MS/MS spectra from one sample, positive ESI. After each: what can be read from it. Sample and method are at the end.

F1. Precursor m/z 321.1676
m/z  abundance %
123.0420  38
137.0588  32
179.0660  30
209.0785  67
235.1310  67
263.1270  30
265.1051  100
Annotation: Tentative composition C16H26NaO5+. tR 429 s.
Chance of each structure for C16H26O5 [M+Na]+: dibutyl 7-oxabicyclo[2.2.1]heptane-2,3-dicarboxylate, CCCCOC(=O)C1C2CCC(O2)C1C(=O)OCCCC (13%) | other (87%)
Assigned peaks: 265.1051: C12H18NaO5+ | 235.1310: C12H20NaO3+ | 209.0785: C9H14NaO4+ | 123.0420: C5H8NaO2+

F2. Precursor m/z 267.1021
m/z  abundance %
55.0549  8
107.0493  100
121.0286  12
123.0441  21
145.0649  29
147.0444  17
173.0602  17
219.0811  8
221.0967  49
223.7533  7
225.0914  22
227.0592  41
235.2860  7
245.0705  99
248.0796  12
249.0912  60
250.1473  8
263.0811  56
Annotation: Mass differences fit H2O to 249.0912, C2H2O to 225.0914, CH2O2 to 221.0967. Small ions: 123.0441 C7H7O2+, 107.0493 C7H7O+. No confident formula. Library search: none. tR 195 s.

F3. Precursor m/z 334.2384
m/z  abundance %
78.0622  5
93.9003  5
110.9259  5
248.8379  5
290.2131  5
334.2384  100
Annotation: Tentative composition C20H32NO3+. tR 232 s.

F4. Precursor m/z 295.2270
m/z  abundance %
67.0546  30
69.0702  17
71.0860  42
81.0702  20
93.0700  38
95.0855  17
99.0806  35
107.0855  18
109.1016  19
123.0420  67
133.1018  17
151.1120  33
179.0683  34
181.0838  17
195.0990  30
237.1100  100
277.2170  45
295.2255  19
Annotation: Ion formula C18H31O3+; adduct and structure open. tR 390 s.
Assigned peaks: 295.2255: precursor | 277.2170: C18H29O2+ | 151.1120: C10H15O+ | 133.1018: C10H13+ | 109.1016: C8H13+ | 107.0855: C8H11+ | 99.0806: C6H11O+ | 95.0855: C7H11+ | 93.0700: C7H9+ | 81.0702: C6H9+ | 71.0860: C5H11+ | 69.0702: C5H9+ | 67.0546: C5H7+

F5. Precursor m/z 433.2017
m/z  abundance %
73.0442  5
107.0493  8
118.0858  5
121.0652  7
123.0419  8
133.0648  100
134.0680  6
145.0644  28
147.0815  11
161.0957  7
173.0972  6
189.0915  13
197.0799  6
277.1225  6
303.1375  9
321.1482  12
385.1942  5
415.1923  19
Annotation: Ion C27H29O5+, likely [M+H]+ of C27H28O5; structure open. tR 257 s.
Chance of each structure for C27H28O5 [M+H]+: Oc1ccc(C=CCC2CC(C(O)c3ccc(O)cc3)COC2c2ccc(O)cc2)cc1 (48%) | other (52%)
Assigned peaks: 321.1482: C21H21O3+ | 303.1375: C21H19O2+ | 277.1225: C19H17O2+ | 189.0915: C12H13O2+ | 173.0972: C12H13O+ | 161.0957: C11H13O+ | 147.0815: C10H11O+ | 145.0644: C10H9O+ | 133.0648: C9H9O+ | 121.0652: C8H9O+ | 107.0493: C7H7O+

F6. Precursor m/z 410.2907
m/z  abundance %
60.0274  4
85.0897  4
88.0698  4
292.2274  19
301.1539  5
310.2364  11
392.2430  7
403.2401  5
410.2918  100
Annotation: Tentative composition C23H40NO5+. tR 250 s.

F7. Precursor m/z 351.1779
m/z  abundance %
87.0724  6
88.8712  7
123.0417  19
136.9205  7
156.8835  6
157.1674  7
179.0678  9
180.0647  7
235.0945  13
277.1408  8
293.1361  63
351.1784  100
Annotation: Ion C17H28NaO6+, likely [M+Na]+ of C17H28O6; structure open. tR 703 s.
Chance of each structure for C17H28O6 [M+Na]+: CC(=O)OC1C2OC(C)(C)OC2CCC12OC(C)(C)OC2(C)C (11%) | CC(C)C=CC1(O)C(C2COC(C)(C)O2)OC2OC(C)(C)OC21 (5%) | other (84%)
Assigned peaks: 351.1784: precursor | 293.1361: C14H22NaO5+ | 277.1408: C14H22NaO4+ | 235.0945: C11H16NaO4+ | 179.0678: C8H12NaO3+ | 123.0417: C5H8NaO2+

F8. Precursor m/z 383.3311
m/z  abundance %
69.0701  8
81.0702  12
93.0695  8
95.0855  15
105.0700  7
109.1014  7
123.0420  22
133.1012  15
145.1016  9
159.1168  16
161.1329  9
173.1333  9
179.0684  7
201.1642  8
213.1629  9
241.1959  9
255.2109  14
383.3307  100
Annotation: Ion formula C27H43O+; adduct and structure open. tR 382 s.
Chance of each structure: C=C(C)CCCC(C)C1CCC2C3=CC=C4CC(O)CCC4(C)C3CCC21C as [M+H]+ (15%) | cholest-5-ene-3beta,7alpha,26-triol, CC(CO)CCCC(C)C1CCC2C3C(O)C=C4CC(O)CCC4(C)C3CCC12C as [M+H-2H2O]+ (13%) | other (72%)
Assigned peaks: 383.3307: precursor | 255.2109: C19H27+ | 241.1959: C18H25+ | 201.1642: C15H21+ | 173.1333: C13H17+ | 161.1329: C12H17+ | 159.1168: C12H15+ | 145.1016: C11H13+ | 133.1012: C10H13+ | 109.1014: C8H13+ | 105.0700: C8H9+ | 95.0855: C7H11+ | 93.0695: C7H9+ | 81.0702: C6H9+ | 69.0701: C5H9+

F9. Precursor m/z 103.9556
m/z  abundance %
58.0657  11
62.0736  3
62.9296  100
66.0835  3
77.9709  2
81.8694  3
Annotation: Likely inorganic or metal-containing ion. tR 527 s.

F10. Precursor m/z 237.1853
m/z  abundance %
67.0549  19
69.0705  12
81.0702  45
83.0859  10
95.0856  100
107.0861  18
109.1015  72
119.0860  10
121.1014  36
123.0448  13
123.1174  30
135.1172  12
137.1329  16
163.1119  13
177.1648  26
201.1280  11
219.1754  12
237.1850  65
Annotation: Ion C15H25O2+, likely [M+H]+ of C15H24O2; structure open. tR 187 s.
Assigned peaks: 237.1850: precursor | 219.1754: C15H23O+ | 177.1648: C13H21+ | 163.1119: C11H15O+ | 137.1329: C10H17+ | 135.1172: C10H15+ | 123.1174: C9H15+ | 123.0448: C7H7O2+ | 121.1014: C9H13+ | 119.0860: C9H11+ | 109.1015: C8H13+ | 107.0861: C8H11+ | 95.0856: C7H11+ | 83.0859: C6H11+ | 81.0702: C6H9+ | 69.0705: C5H9+ | 67.0549: C5H7+

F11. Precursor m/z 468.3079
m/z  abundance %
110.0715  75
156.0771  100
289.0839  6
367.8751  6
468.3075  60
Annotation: Ion C24H42N3O6+, likely [M+H]+ of C24H41N3O6; structure open. A better scan would help confirm this. tR 218 s.
Assigned peaks: 468.3075: precursor | 156.0771: C6H10N3O2+ | 110.0715: C5H8N3+

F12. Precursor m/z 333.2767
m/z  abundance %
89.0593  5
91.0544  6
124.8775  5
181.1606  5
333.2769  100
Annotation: Tentative composition C20H38NaO2+. Another ion of the same compound would help confirm this. tR 435 s.
Assigned peaks: 333.2769: precursor | 91.0544: C7H7+

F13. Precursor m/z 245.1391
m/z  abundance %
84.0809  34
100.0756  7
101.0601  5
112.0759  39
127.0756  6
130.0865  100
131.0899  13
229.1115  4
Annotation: Small ions: 127.0756 C7H11O2+, 112.0759 C6H10NO+, 100.0756 C5H10NO+, 84.0809 C5H10N+. Often a marker: 84.0809 (lysine or pipecolate immonium); isomers are possible. No confident formula. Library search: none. tR 170 s.

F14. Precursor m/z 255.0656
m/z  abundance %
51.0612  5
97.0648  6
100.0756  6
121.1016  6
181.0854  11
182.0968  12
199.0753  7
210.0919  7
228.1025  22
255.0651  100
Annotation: Small ions: 100.0756 C5H10NO+, 97.0648 C6H9O+. No confident formula. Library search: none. tR 219 s.

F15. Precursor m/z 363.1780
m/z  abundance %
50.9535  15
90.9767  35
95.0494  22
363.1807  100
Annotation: Tentative composition C18H28NaO6+. Another ion of the same compound would help confirm this. tR 321 s.

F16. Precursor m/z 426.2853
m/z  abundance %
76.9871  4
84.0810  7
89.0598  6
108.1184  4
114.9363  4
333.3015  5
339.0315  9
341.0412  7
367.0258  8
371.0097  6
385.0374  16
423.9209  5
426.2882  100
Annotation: Tentative composition C23H40NO6+. A better scan would help confirm this. tR 203 s.

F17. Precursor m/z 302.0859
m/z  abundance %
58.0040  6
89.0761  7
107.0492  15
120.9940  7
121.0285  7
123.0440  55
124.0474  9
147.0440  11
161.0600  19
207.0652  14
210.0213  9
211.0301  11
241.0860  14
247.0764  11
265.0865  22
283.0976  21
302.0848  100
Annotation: Small ions: 123.0440 C7H7O2+, 107.0492 C7H7O+. No confident formula. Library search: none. tR 177 s.

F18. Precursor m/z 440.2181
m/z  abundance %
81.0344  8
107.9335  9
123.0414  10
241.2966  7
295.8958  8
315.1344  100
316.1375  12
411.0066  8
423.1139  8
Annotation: Tentative composition C24H30N3O5+. tR 225 s.
Chance of each structure for C24H29N3O5 [M+H]+: O=C(NC1CCCCC1)NC1COC2C(OC(=O)Nc3cccc4ccccc34)COC12 (14%) | other (86%)
Assigned peaks: 315.1344: C17H19N2O4+ | 81.0344: C5H5O+

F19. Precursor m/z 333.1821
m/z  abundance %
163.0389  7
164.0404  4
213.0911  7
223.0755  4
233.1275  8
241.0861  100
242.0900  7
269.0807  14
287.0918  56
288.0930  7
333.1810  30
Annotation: Reads as calcium adduct ion (CaC12H29N4O4+). tR 155 s.

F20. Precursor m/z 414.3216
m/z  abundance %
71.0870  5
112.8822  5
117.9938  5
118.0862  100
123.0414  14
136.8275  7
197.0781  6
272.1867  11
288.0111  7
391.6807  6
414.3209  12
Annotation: Ion C23H44NO5+, likely [M+H]+ of C23H43NO5; structure open. tR 288 s.
Chance of each structure for C23H43NO5 [M+H]+: 18-[[(1S)-1-carboxybutyl]amino]-18-oxooctadecanoic acid, CCCC(NC(=O)CCCCCCCCCCCCCCCCC(=O)O)C(=O)O (16%) | CC(C)C(NC(=O)CCCCCCCCCCCCCCCCC(=O)O)C(=O)O (in silico) (9%) | other (75%)
Assigned peaks: 414.3209: precursor | 272.1867: C14H26NO4+ | 118.0862: C5H12NO2+

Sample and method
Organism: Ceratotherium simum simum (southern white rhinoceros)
Instrument: Q Exactive
Sample metadata: health: healthy; latitude and longitude as deposited: 32.88 N, 117.23 W; sex: female; extract: methanol-water (1:1); setting: zoo; method: C18 reverse phase, positive ESI, Q Exactive; material: feces
Title: SD Zoo - Rhino fecal samples 2019
Accession: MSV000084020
